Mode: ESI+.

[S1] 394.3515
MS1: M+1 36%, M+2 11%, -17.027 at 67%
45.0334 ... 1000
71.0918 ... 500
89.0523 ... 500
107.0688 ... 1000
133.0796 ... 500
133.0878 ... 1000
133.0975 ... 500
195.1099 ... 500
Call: Ion formula C21H48NO5+; adduct and structure open. This scan alone may not settle the call. Observed at 9.7 min.

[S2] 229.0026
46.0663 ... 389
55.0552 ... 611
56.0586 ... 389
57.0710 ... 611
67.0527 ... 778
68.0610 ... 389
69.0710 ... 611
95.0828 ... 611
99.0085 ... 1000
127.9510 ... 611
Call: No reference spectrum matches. No confident formula. Low-mass fragments fit 99.0085 C4H3O3+. The spectrum may be mixed. Observed at 10.3 min.

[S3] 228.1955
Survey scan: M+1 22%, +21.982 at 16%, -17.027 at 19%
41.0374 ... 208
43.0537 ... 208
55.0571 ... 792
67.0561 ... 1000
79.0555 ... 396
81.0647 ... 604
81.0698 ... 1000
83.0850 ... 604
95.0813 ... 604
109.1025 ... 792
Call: Tentative composition C13H26NO2+. This scan alone may not settle the call. Much of the strong signal is not assigned to this ion. Observed at 9.8 min.

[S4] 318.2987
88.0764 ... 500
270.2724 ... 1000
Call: Tentative composition C18H40NO3+. This scan alone may not settle the call. Much of the strong signal is not assigned to this ion. Observed at 9.7 min.

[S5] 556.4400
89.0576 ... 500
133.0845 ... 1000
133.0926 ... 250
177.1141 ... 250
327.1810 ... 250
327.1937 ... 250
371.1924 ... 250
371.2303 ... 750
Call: Ion formula C28H62NO9+; adduct and structure open. This scan alone may not settle the call. The spectrum may be mixed. Observed at 9.7 min.
Peak assignments: m/z 371.2303 C16H35O9+ (loss of C12H27N); m/z 133.0845 C6H13O3+

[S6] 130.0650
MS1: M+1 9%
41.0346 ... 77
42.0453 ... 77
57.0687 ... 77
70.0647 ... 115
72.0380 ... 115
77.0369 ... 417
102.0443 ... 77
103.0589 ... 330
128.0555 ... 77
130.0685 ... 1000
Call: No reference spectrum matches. No confident formula. Observed at 10.2 min.

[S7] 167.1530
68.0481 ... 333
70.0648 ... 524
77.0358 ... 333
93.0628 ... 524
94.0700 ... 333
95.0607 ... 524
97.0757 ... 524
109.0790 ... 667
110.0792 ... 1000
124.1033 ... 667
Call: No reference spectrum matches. No confident formula. Low-mass fragments fit 95.0607 C5H7N2+, 70.0648 C4H8N+. Often a marker: 70.0648 (proline immonium); isomers are possible. Observed at 9.9 min.

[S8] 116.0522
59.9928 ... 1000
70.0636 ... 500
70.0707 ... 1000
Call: Ion formula C5H10NS+; adduct and structure open. This scan alone may not settle the call. Much of the strong signal is not assigned to this ion. The spectrum may be mixed. Observed at 9.7 min.

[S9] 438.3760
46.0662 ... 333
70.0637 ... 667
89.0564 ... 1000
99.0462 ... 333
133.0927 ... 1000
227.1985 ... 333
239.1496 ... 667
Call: Tentative composition C23H52NO6+. This scan alone may not settle the call. The spectrum may be mixed. Observed at 9.7 min.

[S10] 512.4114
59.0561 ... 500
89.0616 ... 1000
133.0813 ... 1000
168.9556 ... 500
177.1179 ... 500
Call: Ion formula C26H58NO8+; adduct and structure open. This scan alone may not settle the call. Much of the strong signal is not assigned to this ion. The spectrum may be mixed. Observed at 9.7 min.

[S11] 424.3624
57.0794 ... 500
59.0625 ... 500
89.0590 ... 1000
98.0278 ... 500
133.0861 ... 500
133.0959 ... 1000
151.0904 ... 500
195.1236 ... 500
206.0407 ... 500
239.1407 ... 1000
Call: Ion formula C22H50NO6+; adduct and structure open. This scan alone may not settle the call. Much of the strong signal is not assigned to this ion. The spectrum may be mixed. Observed at 9.7 min.

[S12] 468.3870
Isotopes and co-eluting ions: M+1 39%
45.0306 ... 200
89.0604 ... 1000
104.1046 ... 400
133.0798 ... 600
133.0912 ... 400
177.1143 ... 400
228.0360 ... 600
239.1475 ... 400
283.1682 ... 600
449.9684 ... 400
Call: Tentative composition C24H54NO7+. This scan alone may not settle the call. Much of the strong signal is not assigned to this ion. Observed at 9.6 min.

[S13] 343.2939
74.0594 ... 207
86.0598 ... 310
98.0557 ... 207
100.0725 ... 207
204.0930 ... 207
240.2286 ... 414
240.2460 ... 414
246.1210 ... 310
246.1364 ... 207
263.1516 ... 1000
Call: Tentative composition C19H39N2O3+. This scan alone may not settle the call. Much of the strong signal is not assigned to this ion. The spectrum may be mixed. Observed at 9.7 min.

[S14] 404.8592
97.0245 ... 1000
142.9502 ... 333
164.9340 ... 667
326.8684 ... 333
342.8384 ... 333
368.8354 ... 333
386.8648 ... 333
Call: Reads as inorganic or metal-containing ion. Observed at 9.7 min.

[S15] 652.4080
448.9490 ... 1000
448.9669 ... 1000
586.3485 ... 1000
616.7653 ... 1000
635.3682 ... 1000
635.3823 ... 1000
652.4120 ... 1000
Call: Tentative composition C28H62NO15+. This scan alone may not settle the call. The spectrum may be mixed. Observed at 9.7 min.

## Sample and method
Sample origin: Homo sapiens
Instrument: ABI Sciex 6600 TripleTOF
Genotype: circLARP2 knockout
Material: Cultured cells
Strain: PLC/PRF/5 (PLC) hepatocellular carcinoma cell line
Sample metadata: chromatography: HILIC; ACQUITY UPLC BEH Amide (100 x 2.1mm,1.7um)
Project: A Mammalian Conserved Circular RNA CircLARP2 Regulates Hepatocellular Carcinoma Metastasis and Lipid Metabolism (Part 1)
